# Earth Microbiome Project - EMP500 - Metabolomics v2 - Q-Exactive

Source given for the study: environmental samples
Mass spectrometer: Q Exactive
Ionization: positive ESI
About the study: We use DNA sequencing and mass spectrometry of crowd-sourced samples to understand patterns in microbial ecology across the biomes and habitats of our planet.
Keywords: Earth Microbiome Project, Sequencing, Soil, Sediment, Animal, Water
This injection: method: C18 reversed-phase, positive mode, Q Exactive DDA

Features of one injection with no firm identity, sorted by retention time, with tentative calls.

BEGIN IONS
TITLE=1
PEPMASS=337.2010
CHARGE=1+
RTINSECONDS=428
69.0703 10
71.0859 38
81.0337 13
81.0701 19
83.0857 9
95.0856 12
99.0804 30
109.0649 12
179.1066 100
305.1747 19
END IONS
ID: Best ion formula, uncertain: C19H29O5+.
Assigned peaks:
  69.0703: C5H9+
  71.0859: C5H11+
  81.0337: C5H5O+
  81.0701: C6H9+
  83.0857: C6H11+
  95.0856: C7H11+
  99.0804: C6H11O+
  109.0649: C7H9O+
  179.1066: C11H15O2+ (C8H14O3 lost)
  305.1747: C18H25O4+ (CH4O lost)

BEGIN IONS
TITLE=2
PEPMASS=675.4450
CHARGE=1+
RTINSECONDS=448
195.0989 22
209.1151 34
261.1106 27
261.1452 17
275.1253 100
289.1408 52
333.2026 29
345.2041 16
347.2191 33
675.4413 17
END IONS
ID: No formula scored well. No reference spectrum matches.

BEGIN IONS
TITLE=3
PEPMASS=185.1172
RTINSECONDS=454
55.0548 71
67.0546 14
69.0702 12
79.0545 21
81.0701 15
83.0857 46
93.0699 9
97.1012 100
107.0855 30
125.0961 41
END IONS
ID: Tentatively COC(=O)CCCCCCCC(=O)O (C10H18O4, [M+H-H2O]+).
Candidates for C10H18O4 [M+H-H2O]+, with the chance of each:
  COC(=O)CCCCCCCC(=O)O, p=57%
  Sebacic acid, O=C(O)CCCCCCCCC(=O)O, p=6%
  none of these, p=37%
Assigned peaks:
  55.0548: C4H7+ (C6H10O3 lost)
  67.0546: C5H7+ (C5H10O3 lost)
  69.0702: C5H9+ (C5H8O3 lost)
  79.0545: C6H7+ (C4H10O3 lost)
  81.0701: C6H9+ (C4H8O3 lost)
  83.0857: C6H11+ (C4H6O3 lost)
  93.0699: C7H9+ (C3H8O3 lost)
  97.1012: C7H13+ (C3H4O3 lost)
  107.0855: C8H11+ (C2H6O3 lost)
  125.0961: C8H13O+ (C2H4O2 lost)

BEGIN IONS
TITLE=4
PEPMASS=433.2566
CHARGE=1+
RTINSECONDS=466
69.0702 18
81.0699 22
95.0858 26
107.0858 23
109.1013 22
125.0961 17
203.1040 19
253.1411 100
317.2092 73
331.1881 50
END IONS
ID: Ion C23H38NaO6+, likely [M+Na]+ of C23H38O6; structure open.
Candidates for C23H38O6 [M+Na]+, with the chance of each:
  CCC(C)C(=O)OC1CCCC2C=CC(C)C(CCC(O)CC(O)CC(=O)O)C21, p=13%
  CC(C)(C)C(=O)OCC1(CO)CC(=CCCCCCCCCCCC=O)C(=O)O1, p=7%
  none of these, p=80%
Assigned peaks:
  69.0702: C5H9+
  81.0699: C6H9+
  95.0858: C7H11+
  107.0858: C8H11+
  109.1013: C8H13+
  125.0961: C8H13O+
  203.1040: C11H16NaO2+
  253.1411: C12H22NaO4+ (C11H16O2 lost)
  317.2092: C18H30NaO3+ (C5H8O3 lost)
  331.1881: C18H28NaO4+ (C5H10O2 lost)

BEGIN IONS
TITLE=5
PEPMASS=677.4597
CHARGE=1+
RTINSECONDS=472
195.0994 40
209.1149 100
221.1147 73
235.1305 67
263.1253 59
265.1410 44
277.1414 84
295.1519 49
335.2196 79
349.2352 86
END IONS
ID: Candidate ion formulas, none certain: C37H66NaO9+ (score 0.35, explains 100%). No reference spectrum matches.

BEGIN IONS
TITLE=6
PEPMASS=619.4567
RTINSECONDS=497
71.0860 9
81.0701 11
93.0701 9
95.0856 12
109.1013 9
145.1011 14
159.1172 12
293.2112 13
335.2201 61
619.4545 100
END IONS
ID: Best ion formula, uncertain: C37H63O7+.
Assigned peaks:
  71.0860: C5H11+
  81.0701: C6H9+
  93.0701: C7H9+
  95.0856: C7H11+
  109.1013: C8H13+
  159.1172: C12H15+
  293.2112: C18H29O3+
  619.4545: C37H63O7+ (precursor)

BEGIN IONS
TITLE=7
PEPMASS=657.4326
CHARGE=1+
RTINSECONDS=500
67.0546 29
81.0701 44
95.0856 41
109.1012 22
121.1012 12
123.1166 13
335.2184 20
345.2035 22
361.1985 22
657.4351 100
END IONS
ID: Best ion formula, uncertain: C37H62NaO8+. Another ion of the same compound would help confirm this.
Assigned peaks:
  67.0546: C5H7+
  81.0701: C6H9+
  95.0856: C7H11+
  109.1012: C8H13+
  123.1166: C9H15+
  335.2184: C18H32NaO4+
  345.2035: C19H30NaO4+
  361.1985: C19H30NaO5+
  657.4351: C37H62NaO8+ (precursor)

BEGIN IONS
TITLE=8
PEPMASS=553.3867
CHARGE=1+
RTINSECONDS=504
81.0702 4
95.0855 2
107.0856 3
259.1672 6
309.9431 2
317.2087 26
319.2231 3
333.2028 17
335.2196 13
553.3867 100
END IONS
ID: Fragments with one fitting formula: 107.0856 C8H11+, 95.0855 C7H11+, 81.0702 C6H9+. No formula scored well. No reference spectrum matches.

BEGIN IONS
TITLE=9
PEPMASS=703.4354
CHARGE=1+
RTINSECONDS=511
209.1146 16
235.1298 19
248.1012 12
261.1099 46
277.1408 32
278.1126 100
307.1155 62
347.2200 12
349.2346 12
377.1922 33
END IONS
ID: No formula scored well. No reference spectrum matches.

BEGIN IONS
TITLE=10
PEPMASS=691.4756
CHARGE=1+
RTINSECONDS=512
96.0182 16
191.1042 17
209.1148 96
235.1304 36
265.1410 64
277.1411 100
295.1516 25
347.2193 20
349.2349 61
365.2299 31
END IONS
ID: No formula scored well. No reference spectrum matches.

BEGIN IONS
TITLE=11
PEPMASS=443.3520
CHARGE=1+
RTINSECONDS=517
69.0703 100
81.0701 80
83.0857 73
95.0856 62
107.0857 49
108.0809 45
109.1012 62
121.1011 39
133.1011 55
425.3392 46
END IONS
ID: Ion C29H47O3+, likely [M+H]+ of C29H46O3; structure open.
Assigned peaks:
  69.0703: C5H9+
  81.0701: C6H9+
  83.0857: C6H11+
  95.0856: C7H11+
  107.0857: C8H11+
  109.1012: C8H13+

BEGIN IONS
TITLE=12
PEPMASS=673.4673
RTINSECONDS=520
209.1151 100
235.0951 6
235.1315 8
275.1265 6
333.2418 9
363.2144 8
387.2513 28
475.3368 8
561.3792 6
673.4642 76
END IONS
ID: Best ion formula, uncertain: C40H65O8+.

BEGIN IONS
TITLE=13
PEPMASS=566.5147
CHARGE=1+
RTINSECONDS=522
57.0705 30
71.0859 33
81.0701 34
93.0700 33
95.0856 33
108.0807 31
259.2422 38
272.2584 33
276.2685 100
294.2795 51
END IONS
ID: A weak lead: Cer 35:2;O3, C35H67NO4, [M+H]+.
Assigned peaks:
  57.0705: C4H9+
  71.0859: C5H11+
  81.0701: C6H9+
  93.0700: C7H9+
  95.0856: C7H11+
  108.0807: C7H10N+
  259.2422: C19H31+
  272.2584: C16H34NO2+
  276.2685: C19H34N+
  294.2795: C19H36NO+

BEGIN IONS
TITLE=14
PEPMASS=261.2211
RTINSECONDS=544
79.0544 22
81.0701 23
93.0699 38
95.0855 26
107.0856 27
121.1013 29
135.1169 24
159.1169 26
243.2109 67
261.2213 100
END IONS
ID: A weak lead: FA 18:3, C18H30O2, [M+H-H2O]+.
Assigned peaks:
  79.0544: C6H7+ (C12H22O lost)
  81.0701: C6H9+ (C12H20O lost)
  93.0699: C7H9+ (C11H20O lost)
  95.0855: C7H11+ (C11H18O lost)
  107.0856: C8H11+ (C10H18O lost)
  159.1169: C12H15+ (C6H14O lost)
  243.2109: C18H27+ (H2O lost)
  261.2213: C18H29O+ (precursor)

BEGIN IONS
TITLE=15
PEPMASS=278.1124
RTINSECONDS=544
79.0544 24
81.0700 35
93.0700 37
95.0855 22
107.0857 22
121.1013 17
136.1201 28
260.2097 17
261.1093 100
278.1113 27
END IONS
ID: Fragments with one fitting formula: 107.0857 C8H11+, 95.0855 C7H11+, 93.0700 C7H9+, 81.0700 C6H9+, 79.0544 C6H7+. No formula scored well. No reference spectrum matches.

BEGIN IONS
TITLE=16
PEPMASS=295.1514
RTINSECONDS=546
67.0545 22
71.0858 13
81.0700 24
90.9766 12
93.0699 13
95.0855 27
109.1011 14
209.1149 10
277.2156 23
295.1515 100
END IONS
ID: Best ion formula, uncertain: C14H24NaO5+.
Assigned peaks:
  67.0545: C5H7+
  71.0858: C5H11+
  81.0700: C6H9+
  93.0699: C7H9+
  95.0855: C7H11+
  109.1011: C8H13+ (C6H11NaO5 lost)
  209.1149: C10H18NaO3+ (C4H6O2 lost)
  295.1515: C14H24NaO5+ (precursor)

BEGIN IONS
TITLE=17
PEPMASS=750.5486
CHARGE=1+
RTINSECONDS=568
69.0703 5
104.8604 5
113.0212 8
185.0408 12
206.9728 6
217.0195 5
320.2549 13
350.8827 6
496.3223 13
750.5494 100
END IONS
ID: The ion is C41H77NNaO9+. Another ion of the same compound would help confirm this.
